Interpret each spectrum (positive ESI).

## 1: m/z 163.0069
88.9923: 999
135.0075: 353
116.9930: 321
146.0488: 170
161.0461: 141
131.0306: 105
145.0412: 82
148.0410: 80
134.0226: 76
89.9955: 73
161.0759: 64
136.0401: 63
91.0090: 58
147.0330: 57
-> Reads as metal adduct ion. RT 1.8 min.

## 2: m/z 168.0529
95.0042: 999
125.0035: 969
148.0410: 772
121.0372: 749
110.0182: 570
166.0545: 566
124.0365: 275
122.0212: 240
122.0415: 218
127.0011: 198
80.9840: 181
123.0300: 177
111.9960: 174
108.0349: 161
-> Neutral losses: CH3NO to 123.0300. No confident formula. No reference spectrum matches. RT 1.3 min.

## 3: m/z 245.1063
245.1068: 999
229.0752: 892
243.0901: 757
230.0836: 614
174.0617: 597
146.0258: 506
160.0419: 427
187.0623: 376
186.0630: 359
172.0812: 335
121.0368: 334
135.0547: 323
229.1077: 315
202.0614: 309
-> Formula candidates: C9H17N4O2S+ 0.19. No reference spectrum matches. RT 3.5 min.

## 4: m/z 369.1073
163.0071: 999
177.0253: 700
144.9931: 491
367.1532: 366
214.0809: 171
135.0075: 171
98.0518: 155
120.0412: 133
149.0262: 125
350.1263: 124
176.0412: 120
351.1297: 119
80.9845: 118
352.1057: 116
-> Formula candidates: C17H16F3N2O4+ 0.10. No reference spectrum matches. RT 2.7 min.

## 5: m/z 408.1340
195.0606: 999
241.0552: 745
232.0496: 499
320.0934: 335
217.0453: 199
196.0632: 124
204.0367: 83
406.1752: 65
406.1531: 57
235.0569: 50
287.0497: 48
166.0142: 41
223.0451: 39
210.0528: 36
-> No confident formula. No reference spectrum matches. RT 2.2 min.

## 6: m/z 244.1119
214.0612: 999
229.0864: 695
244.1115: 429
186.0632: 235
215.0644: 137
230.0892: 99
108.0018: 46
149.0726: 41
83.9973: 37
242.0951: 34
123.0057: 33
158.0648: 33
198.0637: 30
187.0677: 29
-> Formula candidates: C11H19NO3P+ 0.14. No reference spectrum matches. RT 2.1 min.

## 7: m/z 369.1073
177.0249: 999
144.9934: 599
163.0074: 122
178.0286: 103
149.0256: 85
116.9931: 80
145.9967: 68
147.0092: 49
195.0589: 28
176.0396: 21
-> Formula candidates: C17H16F3N2O4+ 0.19. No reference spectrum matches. RT 2.0 min.

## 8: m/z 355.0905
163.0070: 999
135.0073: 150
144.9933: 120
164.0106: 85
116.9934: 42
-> Formula candidates: C16H14F3N2O4+ 0.25. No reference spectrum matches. RT 2.0 min.

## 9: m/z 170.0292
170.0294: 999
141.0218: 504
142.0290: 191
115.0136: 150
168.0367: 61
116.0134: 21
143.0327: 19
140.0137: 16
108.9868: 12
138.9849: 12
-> Probably not a sample metabolite as such: calcium adduct ion, CaC9H8N+. RT 2.6 min.

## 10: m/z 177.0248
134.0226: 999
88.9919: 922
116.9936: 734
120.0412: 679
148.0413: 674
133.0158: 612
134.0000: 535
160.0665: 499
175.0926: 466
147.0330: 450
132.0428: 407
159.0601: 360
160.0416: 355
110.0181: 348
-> Probably not a sample metabolite as such: calcium adduct ion, CaC5H12NOCl+. RT 2.6 min.

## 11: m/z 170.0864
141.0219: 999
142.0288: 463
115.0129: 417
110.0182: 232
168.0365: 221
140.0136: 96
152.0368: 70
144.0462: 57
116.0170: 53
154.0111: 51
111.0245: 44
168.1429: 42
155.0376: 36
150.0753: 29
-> Probably not a sample metabolite as such: calcium adduct ion, CaC7H16NO+. RT 2.7 min.

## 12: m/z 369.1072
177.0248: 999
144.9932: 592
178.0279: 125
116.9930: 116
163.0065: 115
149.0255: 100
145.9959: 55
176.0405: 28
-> Formula candidates: C17H16F3N2O4+ 0.19. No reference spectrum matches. RT 2.0 min.

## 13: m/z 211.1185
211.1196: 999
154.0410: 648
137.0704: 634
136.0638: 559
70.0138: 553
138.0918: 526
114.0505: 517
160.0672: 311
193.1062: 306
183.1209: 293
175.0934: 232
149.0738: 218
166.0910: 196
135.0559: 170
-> Neutral losses: H2O to 193.1062. By mass alone: 138.0918 C8H12NO+. No confident formula. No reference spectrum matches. RT 2.7 min.

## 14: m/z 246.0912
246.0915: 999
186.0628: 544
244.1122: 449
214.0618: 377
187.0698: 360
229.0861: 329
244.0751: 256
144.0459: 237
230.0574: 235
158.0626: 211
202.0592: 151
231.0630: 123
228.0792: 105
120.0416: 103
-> Neutral losses: H2O to 228.0792. No confident formula. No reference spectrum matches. RT 2.4 min.

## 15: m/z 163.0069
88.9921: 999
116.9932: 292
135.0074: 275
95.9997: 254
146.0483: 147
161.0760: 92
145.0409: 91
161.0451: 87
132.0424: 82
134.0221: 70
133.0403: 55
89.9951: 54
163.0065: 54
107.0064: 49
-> Reads as metal adduct ion. RT 1.9 min.

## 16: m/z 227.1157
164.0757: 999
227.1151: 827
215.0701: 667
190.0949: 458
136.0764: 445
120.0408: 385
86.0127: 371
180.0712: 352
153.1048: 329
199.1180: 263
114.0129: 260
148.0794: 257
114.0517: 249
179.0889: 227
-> By mass alone: 136.0764 C8H10NO+. Possible markers: 136.0764 (tyrosine immonium). No confident formula. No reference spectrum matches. RT 2.1 min.

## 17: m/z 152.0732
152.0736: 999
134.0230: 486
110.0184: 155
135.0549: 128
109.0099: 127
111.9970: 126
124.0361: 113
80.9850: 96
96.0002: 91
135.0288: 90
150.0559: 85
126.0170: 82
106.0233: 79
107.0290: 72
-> No confident formula. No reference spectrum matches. RT 2.0 min.

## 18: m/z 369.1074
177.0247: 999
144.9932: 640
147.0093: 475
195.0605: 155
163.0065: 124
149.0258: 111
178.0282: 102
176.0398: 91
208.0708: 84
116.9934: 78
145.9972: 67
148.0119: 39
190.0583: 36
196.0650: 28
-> Formula candidates: C17H16F3N2O4+ 0.16. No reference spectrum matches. RT 2.1 min.

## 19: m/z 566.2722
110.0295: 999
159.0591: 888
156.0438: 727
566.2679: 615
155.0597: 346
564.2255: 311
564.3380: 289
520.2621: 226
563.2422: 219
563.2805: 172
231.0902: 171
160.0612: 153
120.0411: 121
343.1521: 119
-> Neutral losses: CH2O2 to 520.2621. No confident formula. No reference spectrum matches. RT 3.1 min.

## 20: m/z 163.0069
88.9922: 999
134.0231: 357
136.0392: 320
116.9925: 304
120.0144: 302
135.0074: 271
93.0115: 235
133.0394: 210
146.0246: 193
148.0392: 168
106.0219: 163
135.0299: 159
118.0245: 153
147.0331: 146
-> Probably not a sample metabolite as such: calcium adduct ion, CaC2H8N4Cl+. RT 1.3 min.

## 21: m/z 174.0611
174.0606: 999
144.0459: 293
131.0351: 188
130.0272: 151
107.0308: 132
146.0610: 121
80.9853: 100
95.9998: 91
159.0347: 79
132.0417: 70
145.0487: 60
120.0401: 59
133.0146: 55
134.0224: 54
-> No confident formula. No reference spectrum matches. RT 1.4 min.

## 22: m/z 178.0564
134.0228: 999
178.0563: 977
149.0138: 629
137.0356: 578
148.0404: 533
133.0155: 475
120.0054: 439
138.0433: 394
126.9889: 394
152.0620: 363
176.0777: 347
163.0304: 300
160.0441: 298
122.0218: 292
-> Neutral losses: H2O to 160.0441. No confident formula. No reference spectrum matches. RT 3.2 min.

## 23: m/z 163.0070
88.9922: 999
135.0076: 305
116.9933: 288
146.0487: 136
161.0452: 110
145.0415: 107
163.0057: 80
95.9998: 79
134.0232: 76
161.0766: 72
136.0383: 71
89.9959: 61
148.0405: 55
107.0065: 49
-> Reads as metal adduct ion. RT 1.9 min.

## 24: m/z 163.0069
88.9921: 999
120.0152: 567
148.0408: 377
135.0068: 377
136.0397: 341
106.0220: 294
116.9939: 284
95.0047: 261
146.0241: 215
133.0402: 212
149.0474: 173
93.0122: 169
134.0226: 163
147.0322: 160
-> Reads as metal adduct ion. RT 1.3 min.

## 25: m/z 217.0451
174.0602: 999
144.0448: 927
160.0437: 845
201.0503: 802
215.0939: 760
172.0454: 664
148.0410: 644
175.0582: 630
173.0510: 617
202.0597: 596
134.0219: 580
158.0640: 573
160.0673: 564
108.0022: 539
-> Reads as inorganic or metal-containing ion. This scan alone may not settle the call. RT 2.2 min.

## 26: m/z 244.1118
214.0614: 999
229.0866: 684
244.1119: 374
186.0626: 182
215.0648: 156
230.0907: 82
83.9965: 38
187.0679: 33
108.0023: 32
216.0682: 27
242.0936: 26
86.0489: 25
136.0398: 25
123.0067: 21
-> Formula candidates: C11H19NO3P+ 0.11. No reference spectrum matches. RT 2.0 min.

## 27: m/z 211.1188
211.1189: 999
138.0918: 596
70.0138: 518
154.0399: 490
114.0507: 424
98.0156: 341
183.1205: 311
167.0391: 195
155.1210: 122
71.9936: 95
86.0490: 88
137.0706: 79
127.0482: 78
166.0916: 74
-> By mass alone: 138.0918 C8H12NO+. No confident formula. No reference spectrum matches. RT 2.7 min.

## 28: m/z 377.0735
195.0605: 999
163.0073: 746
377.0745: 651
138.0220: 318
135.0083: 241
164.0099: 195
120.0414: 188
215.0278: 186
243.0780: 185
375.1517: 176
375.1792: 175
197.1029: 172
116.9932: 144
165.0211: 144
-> No confident formula. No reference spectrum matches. RT 1.5 min.

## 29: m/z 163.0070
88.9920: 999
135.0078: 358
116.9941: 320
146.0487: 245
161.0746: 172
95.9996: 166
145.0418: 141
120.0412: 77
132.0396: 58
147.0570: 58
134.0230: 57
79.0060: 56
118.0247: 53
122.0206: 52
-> Reads as metal adduct ion. RT 2.0 min.

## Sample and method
Mass spectrometer: impact HD
Material: ground coffee culture extract
Run type: medium control
Time: day 2
Extract: 50% methanol in water
Study: Paenibacillus and Pseudomonas | coffee culture | MS POS
